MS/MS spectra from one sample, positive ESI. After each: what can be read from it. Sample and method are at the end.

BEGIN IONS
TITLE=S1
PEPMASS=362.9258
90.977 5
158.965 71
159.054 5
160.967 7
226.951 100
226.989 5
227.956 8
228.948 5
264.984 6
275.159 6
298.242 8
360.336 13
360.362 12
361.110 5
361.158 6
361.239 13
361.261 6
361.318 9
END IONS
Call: Likely inorganic or metal-containing ion. Confidence 0.80. Retention time: 429 s.

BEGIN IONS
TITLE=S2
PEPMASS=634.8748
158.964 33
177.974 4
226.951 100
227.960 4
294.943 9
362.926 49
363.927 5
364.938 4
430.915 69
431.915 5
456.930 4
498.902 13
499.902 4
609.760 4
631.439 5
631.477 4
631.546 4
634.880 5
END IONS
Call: Likely inorganic or metal-containing ion. Confidence 0.80. Retention time: 499 s.

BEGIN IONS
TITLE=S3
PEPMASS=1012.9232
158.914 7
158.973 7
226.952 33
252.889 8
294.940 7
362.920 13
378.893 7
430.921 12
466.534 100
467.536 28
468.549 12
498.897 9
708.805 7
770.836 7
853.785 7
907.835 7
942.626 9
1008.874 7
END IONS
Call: Ion formula probably C65H122NO6+. Confidence 0.65. Retention time: 563 s.
Peaks:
466.534 C32H68N+

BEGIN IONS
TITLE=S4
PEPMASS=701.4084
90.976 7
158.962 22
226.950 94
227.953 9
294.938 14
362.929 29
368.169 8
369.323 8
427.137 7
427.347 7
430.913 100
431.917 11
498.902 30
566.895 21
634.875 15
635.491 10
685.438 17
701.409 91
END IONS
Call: Ion formula probably C42H63KO4P+. Another ion of the same compound would help confirm this. Some main peaks are unassigned, so the spectrum may be mixed. Retention time: 621 s.

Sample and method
Sample origin: Cyanobacteria
Instrument: maXis
Preparation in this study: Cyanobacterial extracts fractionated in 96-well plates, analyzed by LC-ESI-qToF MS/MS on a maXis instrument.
Method: LC-ESI-qToF MS/MS, maXis
Title: Cyanobacteria
MassIVE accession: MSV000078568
